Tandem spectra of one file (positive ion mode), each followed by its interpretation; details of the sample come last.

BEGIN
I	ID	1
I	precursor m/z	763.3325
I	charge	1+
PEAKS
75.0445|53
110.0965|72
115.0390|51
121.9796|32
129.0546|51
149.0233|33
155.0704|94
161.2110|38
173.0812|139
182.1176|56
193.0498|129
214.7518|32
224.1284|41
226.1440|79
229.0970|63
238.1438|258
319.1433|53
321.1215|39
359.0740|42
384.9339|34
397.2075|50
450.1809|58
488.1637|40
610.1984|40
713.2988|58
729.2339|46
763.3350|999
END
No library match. Formula: undetermined. Small ions: 115.0390 C5H7O3+, 110.0965 C7H12N+, 75.0445 C3H7O2+. Elutes at 27.4 min.

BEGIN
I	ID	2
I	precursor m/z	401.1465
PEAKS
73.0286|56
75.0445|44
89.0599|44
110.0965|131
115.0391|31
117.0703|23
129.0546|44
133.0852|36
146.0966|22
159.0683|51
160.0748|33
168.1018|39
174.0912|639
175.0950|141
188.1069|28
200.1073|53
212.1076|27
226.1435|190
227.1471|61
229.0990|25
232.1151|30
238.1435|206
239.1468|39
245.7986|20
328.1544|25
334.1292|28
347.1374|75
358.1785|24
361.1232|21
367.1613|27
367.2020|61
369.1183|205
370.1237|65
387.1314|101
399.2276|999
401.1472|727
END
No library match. Formula: undetermined. Small ions: 110.0965 C7H12N+, 73.0286 C3H5O2+. Elutes at 27.4 min.

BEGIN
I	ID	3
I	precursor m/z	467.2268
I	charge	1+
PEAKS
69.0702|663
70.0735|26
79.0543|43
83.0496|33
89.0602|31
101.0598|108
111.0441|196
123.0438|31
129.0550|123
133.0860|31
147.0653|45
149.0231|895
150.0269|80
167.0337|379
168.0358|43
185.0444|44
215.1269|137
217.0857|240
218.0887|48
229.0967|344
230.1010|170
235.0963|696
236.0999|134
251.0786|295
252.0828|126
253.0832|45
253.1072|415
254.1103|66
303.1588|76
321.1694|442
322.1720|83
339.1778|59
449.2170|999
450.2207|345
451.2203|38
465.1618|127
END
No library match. Formula: undetermined. Mass differences fit H2O to 449.2170, C6H10O4 to 321.1694. Small ions: 129.0550 C6H9O3+, 69.0702 C5H9+. Elutes at 27.4 min.

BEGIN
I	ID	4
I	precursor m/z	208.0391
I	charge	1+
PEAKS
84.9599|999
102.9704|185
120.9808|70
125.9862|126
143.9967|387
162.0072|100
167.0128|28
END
Likely calcium adduct ion: CaC7H10N3O2+. Estimated probability 0.80. Elutes at 27.4 min.

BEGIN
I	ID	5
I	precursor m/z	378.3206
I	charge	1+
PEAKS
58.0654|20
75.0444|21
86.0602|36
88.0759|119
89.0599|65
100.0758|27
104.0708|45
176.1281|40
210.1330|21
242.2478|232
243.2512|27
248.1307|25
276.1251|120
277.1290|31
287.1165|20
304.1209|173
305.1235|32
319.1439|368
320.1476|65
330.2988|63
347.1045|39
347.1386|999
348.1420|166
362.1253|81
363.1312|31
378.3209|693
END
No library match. Formula: undetermined. Small ions: 89.0599 C4H9O2+, 88.0759 C4H10NO+. Elutes at 27.4 min.

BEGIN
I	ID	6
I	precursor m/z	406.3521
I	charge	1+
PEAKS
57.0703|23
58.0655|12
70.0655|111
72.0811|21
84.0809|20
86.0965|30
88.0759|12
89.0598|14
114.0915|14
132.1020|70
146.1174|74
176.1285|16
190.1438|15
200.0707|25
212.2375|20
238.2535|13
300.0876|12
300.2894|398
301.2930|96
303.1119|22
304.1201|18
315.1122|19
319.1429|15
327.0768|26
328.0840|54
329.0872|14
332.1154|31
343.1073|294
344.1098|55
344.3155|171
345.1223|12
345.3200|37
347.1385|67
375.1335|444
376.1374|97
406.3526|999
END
Tentative composition C22H48NO5+. Elutes at 27.4 min.

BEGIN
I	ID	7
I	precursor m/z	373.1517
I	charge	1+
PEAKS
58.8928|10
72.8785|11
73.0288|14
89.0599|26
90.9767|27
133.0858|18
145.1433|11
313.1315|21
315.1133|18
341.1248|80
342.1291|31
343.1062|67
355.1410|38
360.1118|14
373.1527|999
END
Ion C21H22N2NaO3+, likely [M+Na]+ of C21H22N2O3; structure open. Another ion of the same compound would help confirm this. Estimated probability 0.89. Elutes at 27.5 min.
Peaks: m/z 373.1527 precursor; m/z 355.1410 C21H20N2NaO2+; m/z 343.1062 C19H16N2NaO3+; m/z 341.1248 C20H18N2NaO2+; m/z 313.1315 C19H18N2NaO+; m/z 73.0288 C3H5O2+

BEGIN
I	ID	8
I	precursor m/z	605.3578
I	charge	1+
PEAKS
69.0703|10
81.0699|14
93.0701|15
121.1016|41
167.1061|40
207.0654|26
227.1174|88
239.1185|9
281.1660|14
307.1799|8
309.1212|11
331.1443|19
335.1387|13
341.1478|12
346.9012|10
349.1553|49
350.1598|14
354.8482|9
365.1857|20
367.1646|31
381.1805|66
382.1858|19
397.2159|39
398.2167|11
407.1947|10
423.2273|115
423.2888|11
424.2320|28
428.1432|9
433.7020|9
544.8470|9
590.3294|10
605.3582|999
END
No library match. Formula: undetermined. Small ions: 121.1016 C9H13+, 93.0701 C7H9+, 81.0699 C6H9+, 69.0703 C5H9+. Elutes at 27.5 min.

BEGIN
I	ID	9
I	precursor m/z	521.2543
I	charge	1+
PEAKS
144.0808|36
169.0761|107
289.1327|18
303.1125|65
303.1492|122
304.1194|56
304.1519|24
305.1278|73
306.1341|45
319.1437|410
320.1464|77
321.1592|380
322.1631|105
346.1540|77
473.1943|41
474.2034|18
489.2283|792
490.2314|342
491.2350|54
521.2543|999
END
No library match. Ranked ion formulas (unconfirmed): C27H38KN4O4+ 0.31. Mass differences fit CH4O to 489.2283. Elutes at 27.6 min.

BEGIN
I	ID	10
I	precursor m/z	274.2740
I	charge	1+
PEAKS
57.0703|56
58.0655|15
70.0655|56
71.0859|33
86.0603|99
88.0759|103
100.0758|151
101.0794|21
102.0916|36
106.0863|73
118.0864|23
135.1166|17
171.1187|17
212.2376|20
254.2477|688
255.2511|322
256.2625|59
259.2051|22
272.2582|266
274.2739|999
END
Composition C16H36NO2+; not identified further. Elutes at 27.6 min.

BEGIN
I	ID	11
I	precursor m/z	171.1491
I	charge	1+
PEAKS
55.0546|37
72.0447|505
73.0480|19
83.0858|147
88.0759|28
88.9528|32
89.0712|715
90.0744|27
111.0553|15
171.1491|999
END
Ion C9H19N2O+, likely [M+H]+ of C9H18N2O; structure open. Estimated probability 0.89. Elutes at 27.6 min.
Candidates for C9H18N2O [M+H]+, with the chance of each: 3-Cyclohexyl-1,1-dimethylurea, CN(C)C(=O)NC1CCCCC1, p=0.14; none of these, p=0.86
Peaks: m/z 171.1491 precursor; m/z 89.0712 C3H9N2O+; m/z 83.0858 C6H11+; m/z 72.0447 C3H6NO+; m/z 55.0546 C4H7+

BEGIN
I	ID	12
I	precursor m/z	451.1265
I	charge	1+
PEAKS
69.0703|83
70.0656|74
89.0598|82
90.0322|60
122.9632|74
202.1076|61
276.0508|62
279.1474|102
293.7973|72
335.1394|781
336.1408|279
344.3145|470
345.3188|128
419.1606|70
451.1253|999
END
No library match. Formula: undetermined. Small ions: 89.0598 C4H9O2+, 70.0656 C4H8N+, 69.0703 C5H9+. Elutes at 27.6 min.

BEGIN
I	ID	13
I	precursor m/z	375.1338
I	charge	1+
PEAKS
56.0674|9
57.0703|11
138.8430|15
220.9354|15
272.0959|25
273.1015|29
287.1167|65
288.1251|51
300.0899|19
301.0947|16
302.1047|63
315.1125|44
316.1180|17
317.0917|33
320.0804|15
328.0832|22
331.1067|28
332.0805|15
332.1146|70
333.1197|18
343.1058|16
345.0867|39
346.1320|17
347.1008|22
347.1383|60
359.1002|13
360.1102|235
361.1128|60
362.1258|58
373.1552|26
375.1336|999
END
Ion C22H19N2O4+, likely [M+H]+ of C22H18N2O4; structure open. Estimated probability 0.71. Elutes at 27.7 min.
Candidates for C22H18N2O4 [M+H]+, with the chance of each: COC(=O)c1cccc2c(=O)n3c(cc12)-c1[nH]c2cc(OC)ccc2c1CC3, p=0.10; COC(=O)c1cc2c(=O)n3c(cc2cc1OC)-c1[nH]c2ccccc2c1CC3, p=0.05; none of these, p=0.85
Peaks: m/z 375.1336 precursor; m/z 362.1258 C21H18N2O4+•; m/z 360.1102 C21H16N2O4+•; m/z 347.1383 C21H19N2O3+; m/z 347.1008 C20H15N2O4+; m/z 345.0867 C20H13N2O4+; m/z 332.1146 C20H16N2O3+•; m/z 331.1067 C20H15N2O3+; m/z 317.0917 C19H13N2O3+; m/z 315.1125 C20H15N2O2+; m/z 302.1047 C19H14N2O2+•; m/z 288.1251 C19H16N2O+•; m/z 287.1167 C19H15N2O+; m/z 273.1015 C18H13N2O+; m/z 272.0959 C18H12N2O+•; m/z 57.0703 C4H9+

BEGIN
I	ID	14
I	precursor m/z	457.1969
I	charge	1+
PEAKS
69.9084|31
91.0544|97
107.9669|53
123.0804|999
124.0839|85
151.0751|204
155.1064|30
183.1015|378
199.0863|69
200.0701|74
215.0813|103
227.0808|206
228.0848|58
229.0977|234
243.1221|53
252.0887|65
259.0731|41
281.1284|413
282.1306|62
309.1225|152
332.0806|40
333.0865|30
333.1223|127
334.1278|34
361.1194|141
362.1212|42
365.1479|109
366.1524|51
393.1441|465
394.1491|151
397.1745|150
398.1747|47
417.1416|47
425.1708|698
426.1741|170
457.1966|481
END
Tentative composition C24H29N2O7+. Estimated probability 0.88. Elutes at 27.7 min.
Peaks: m/z 457.1966 precursor; m/z 425.1708 C23H25N2O6+; m/z 397.1745 C22H25N2O5+; m/z 393.1441 C22H21N2O5+; m/z 361.1194 C21H17N2O4+; m/z 333.1223 C17H19NO6+•; m/z 309.1225 C18H17N2O3+; m/z 281.1284 C17H17N2O2+; m/z 259.0731 C13H11N2O4+; m/z 243.1221 C12H19O5+; m/z 229.0977 C13H13N2O2+; m/z 227.0808 C13H11N2O2+; m/z 215.0813 C12H11N2O2+; m/z 200.0701 C12H10NO2+; m/z 199.0863 C12H11N2O+; m/z 183.1015 C10H15O3+; m/z 151.0751 C9H11O2+; m/z 123.0804 C8H11O+; m/z 91.0544 C7H7+

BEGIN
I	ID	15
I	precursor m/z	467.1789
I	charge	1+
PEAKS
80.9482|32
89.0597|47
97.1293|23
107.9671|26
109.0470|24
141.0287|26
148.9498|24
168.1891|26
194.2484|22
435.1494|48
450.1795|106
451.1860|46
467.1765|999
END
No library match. Formula: undetermined. Small ions: 141.0287 C5H5N2O3+, 89.0597 C4H9O2+. Elutes at 27.7 min.

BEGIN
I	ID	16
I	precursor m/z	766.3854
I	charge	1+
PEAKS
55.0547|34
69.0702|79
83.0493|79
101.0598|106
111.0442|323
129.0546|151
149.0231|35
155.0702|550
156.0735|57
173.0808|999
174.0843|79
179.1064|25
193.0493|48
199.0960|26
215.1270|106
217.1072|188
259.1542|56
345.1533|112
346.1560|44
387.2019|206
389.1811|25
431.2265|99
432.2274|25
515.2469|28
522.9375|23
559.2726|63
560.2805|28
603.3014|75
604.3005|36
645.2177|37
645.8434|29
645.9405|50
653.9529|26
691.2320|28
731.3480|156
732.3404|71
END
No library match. Formula: undetermined. Mass differences fit H2O + NH3 to 731.3480. Small ions: 83.0493 C5H7O+, 69.0702 C5H9+. Elutes at 27.8 min.

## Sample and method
Organism: Mitragyna speciosa
Mass spectrometer: Q Exactive Plus
Strain: red vein
Method: positive mode, Q Exactive Plus
Material: leaf
Title: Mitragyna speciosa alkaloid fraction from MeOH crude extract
Tags: Natural Product
